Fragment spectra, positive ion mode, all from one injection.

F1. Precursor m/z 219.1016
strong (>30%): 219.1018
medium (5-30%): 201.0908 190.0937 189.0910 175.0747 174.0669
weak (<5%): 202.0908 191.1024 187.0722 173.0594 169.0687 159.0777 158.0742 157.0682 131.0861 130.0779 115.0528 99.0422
Likely formula C13H14O3 ([M+H]+, ion C13H15O3+). Retention 2.8 min.
Peaks: 131.0861 = C10H11+ (loss of C3H4O3); 173.0594 = C11H9O2+ (loss of C2H6O); 174.0669 = C11H10O2+•; 175.0747 = C11H11O2+ (loss of C2H4O); 189.0910 = C12H13O2+ (loss of CH2O); 201.0908 = C13H13O2+ (loss of H2O); 219.1018 = C13H15O3+ precursor

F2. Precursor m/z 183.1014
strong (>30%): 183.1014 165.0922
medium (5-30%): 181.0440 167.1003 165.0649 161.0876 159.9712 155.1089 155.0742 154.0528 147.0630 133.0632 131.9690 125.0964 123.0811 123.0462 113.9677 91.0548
Likely formula C10H14O3 ([M+H]+, ion C10H15O3+). Retention 2.6 min.

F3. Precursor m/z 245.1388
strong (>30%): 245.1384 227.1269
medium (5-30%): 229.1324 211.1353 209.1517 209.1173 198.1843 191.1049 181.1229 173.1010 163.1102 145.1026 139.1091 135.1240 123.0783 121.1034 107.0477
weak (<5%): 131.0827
Ion formula C12H21O5+; adduct and structure open. This scan alone may not settle the call. Retention 3.3 min.

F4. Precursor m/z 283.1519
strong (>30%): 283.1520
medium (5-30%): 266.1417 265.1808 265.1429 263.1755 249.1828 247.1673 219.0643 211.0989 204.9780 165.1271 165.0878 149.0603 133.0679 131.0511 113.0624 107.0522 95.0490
Ion formula probably C15H23O5+. This scan alone may not settle the call. Retention 3.3 min.

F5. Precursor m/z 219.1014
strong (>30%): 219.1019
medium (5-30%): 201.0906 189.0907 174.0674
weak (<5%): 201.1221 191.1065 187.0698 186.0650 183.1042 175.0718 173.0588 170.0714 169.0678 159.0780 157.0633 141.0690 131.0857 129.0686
Likely formula C13H14O3 ([M+H]+, ion C13H15O3+). Retention 2.8 min.
Peaks: 129.0686 = C10H9+ (loss of C3H6O3); 131.0857 = C10H11+ (loss of C3H4O3); 141.0690 = C11H9+ (loss of C2H6O3); 170.0714 = C12H10O+•; 173.0588 = C11H9O2+ (loss of C2H6O); 174.0674 = C11H10O2+•; 189.0907 = C12H13O2+ (loss of CH2O); 191.1065 = C12H15O2+ (loss of CO); 201.0906 = C13H13O2+ (loss of H2O); 219.1019 = C13H15O3+ precursor

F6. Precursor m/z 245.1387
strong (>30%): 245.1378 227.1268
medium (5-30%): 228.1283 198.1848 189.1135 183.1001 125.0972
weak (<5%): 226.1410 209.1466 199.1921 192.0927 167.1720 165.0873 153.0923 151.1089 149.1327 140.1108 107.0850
Ion formula probably C12H21O5+. Retention 3.1 min.

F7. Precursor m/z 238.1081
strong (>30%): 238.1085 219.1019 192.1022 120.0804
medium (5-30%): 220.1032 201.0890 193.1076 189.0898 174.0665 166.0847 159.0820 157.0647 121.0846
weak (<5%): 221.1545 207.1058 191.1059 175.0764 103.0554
Tentatively N-lactoyl-phenylalanine, CC(O)C(=O)NC(Cc1ccccc1)C(=O)O (C12H15NO4, [M+H]+). Likely class: Carboxylic acids and derivatives. Retention 2.9 min.
Peaks: 120.0804 = C8H10N+ (loss of C4H6O4); 157.0647 = C11H9O+ (loss of CH7NO3); 175.0764 = C11H11O2+ (loss of CH5NO2); 192.1022 = C11H14NO2+ (loss of CH2O2); 238.1085 = C12H16NO4+ precursor
Possible structures for C12H15NO4 [M+H]+ (probability): N-lactoyl-phenylalanine, CC(O)C(=O)NC(Cc1ccccc1)C(=O)O: 62%; other: 38%

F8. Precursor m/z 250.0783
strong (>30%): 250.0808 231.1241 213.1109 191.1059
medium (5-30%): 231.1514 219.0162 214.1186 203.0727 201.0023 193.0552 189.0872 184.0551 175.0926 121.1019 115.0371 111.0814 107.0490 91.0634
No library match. Formula: undetermined. Retention 2.7 min.

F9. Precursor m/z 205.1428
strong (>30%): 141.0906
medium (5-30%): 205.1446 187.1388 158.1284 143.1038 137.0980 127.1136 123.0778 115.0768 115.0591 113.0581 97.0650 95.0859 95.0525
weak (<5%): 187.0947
Likely formula C10H20O4 ([M+H]+, ion C10H21O4+). This scan alone may not settle the call. Retention 2.8 min.
Peaks: 95.0859 = C7H11+ (loss of C3H10O4); 97.0650 = C6H9O+ (loss of C4H12O3); 141.0906 = C8H13O2+ (loss of C2H8O2); 205.1446 = C10H21O4+ precursor

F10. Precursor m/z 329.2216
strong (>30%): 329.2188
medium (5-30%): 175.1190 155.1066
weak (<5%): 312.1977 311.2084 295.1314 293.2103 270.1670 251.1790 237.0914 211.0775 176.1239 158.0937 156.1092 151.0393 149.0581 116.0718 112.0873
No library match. Formula: undetermined. Retention 2.9 min.

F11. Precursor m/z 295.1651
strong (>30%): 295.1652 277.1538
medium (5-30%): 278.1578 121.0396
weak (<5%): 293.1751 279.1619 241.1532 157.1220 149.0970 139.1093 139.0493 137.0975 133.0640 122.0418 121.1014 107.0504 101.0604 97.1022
Likely formula C15H22N2O4 ([M+H]+, ion C15H23N2O4+). This scan alone may not settle the call. Retention 3.3 min.
Peaks: 121.0396 = C6H5N2O+ (loss of C9H18O3); 133.0640 = C9H9O+ (loss of C6H14N2O3); 139.0493 = C6H7N2O2+ (loss of C9H16O2); 157.1220 = C9H17O2+ (loss of C6H6N2O2); 277.1538 = C15H21N2O3+ (loss of H2O); 295.1652 = C15H23N2O4+ precursor

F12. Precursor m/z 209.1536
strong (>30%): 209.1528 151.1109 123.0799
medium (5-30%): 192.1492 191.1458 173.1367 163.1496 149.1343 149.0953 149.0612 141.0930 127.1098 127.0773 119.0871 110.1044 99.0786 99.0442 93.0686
Ion formula C13H21O2+; adduct and structure open. Retention 3.1 min.

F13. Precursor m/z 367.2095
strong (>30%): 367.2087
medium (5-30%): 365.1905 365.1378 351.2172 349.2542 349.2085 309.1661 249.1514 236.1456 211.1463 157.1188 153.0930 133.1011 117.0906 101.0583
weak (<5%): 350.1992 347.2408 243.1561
Ion formula probably C18H32NaO6+. This scan alone may not settle the call. Retention 3.3 min.

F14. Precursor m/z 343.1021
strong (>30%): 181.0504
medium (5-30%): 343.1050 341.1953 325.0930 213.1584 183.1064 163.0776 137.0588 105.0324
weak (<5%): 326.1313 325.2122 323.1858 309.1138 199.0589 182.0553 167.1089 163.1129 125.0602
Ion formula probably C15H19O9+. This scan alone may not settle the call. Retention 2.9 min.
Peaks: 105.0324 = C7H5O+; 137.0588 = C8H9O2+; 181.0504 = C9H9O4+ (loss of C6H10O5); 199.0589 = C9H11O5+ (loss of C6H8O4); 325.0930 = C15H17O8+ (loss of H2O); 343.1050 = C15H19O9+ precursor

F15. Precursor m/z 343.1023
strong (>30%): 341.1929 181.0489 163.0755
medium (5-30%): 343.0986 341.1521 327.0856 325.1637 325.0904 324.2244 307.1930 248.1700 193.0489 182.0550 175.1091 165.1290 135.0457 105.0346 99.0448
Ion formula probably C15H19O9+. Retention 2.9 min.
Peaks: 99.0448 = C5H7O2+; 105.0346 = C7H5O+; 163.0755 = C10H11O2+ (loss of C5H8O7); 181.0489 = C9H9O4+ (loss of C6H10O5); 193.0489 = C10H9O4+ (loss of C5H10O5); 325.0904 = C15H17O8+ (loss of H2O); 343.0986 = C15H19O9+ precursor

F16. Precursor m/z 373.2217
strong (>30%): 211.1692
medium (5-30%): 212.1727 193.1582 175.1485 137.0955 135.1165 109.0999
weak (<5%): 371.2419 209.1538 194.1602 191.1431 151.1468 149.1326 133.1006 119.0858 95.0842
[M+H]+ of C19H32O7; a weak lead is CC1=C(CCC(C)OC2OC(CO)C(O)C(O)C2O)C(C)(C)CC(=O)C1 or something close to it. Likely class: Fatty Acyls. Retention 3.2 min.
Peaks: 109.0999 = C8H13+; 133.1006 = C10H13+; 135.1165 = C10H15+; 137.0955 = C9H13O+; 175.1485 = C13H19+ (loss of C6H14O7); 193.1582 = C13H21O+ (loss of C6H12O6); 211.1692 = C13H23O2+ (loss of C6H10O5)
Possible structures for C19H32O7 [M+H]+ (probability): CC1=C(CCC(C)OC2OC(CO)C(O)C(O)C2O)C(C)(C)CC(=O)C1: 56%; other: 44%

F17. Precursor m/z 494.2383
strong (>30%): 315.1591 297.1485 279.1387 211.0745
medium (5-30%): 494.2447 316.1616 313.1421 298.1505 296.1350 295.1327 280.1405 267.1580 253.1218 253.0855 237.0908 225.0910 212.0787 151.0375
Likely formula C25H32O9 ([M+NH4]+, ion C25H36NO9+). Retention 2.9 min.
Peaks: 211.0745 = C14H11O2+; 225.0910 = C15H13O2+; 237.0908 = C16H13O2+; 253.0855 = C16H13O3+; 253.1218 = C17H17O2+; 267.1580 = C15H23O4+; 297.1485 = C19H21O3+ (loss of C6H15NO6); 313.1421 = C19H21O4+ (loss of C6H15NO5); 315.1591 = C19H23O4+ (loss of C6H13NO5)

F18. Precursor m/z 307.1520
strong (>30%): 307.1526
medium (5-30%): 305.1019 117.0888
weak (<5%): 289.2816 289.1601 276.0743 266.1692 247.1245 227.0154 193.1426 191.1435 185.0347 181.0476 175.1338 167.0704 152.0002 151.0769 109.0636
Ion formula probably C15H24NaO5+. This scan alone may not settle the call. Retention 3.0 min.

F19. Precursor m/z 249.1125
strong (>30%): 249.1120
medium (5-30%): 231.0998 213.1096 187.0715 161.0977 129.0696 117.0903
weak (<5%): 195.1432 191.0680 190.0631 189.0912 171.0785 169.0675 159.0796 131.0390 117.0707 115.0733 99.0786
Ion formula probably C14H17O4+. Retention 2.9 min.

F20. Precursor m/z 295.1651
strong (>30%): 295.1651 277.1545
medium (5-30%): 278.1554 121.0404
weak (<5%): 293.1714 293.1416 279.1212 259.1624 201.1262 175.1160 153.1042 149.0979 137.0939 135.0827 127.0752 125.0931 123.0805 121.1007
Likely formula C15H22N2O4 ([M+H]+, ion C15H23N2O4+). Retention 3.3 min.
Peaks: 121.0404 = C6H5N2O+ (loss of C9H18O3); 123.0805 = C8H11O+ (loss of C7H12N2O3); 277.1545 = C15H21N2O3+ (loss of H2O); 295.1651 = C15H23N2O4+ precursor

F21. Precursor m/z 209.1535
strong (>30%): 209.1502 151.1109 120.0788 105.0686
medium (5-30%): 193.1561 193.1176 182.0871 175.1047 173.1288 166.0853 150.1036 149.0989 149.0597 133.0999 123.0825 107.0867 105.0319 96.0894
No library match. Formula: undetermined. Retention 2.7 min.

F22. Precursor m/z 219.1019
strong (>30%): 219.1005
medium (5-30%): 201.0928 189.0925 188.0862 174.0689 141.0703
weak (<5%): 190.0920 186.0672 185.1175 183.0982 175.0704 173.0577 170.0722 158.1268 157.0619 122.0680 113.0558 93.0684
Ion formula C13H15O3+; adduct and structure open. This scan alone may not settle the call. Retention 2.9 min.

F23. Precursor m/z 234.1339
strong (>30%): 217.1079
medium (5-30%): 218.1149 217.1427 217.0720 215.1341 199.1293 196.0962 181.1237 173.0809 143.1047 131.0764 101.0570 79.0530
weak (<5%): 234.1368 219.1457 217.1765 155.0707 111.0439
Ion formula C10H20NO5+; adduct and structure open. This scan alone may not settle the call. Retention 2.8 min.
Peaks: 79.0530 = C6H7+ (loss of C4H13NO5); 111.0439 = C6H7O2+ (loss of C4H13NO3); 173.0809 = C8H13O4+ (loss of C2H7NO); 217.1079 = C10H17O5+ (loss of NH3)

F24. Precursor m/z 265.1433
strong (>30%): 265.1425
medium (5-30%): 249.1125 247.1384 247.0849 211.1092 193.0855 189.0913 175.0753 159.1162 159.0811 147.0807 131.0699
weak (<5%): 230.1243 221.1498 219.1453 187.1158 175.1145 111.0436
Likely formula C15H20O4 ([M+H]+, ion C15H21O4+). Retention 2.6 min.

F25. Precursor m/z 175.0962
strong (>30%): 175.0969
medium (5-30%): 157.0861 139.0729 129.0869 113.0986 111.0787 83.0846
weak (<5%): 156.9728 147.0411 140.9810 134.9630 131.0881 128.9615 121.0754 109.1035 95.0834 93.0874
Likely formula C8H14O4 ([M+H]+, ion C8H15O4+). Retention 2.7 min.

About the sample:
Species named by the depositors: Homo sapiens
Acquired on: maXis
Preparation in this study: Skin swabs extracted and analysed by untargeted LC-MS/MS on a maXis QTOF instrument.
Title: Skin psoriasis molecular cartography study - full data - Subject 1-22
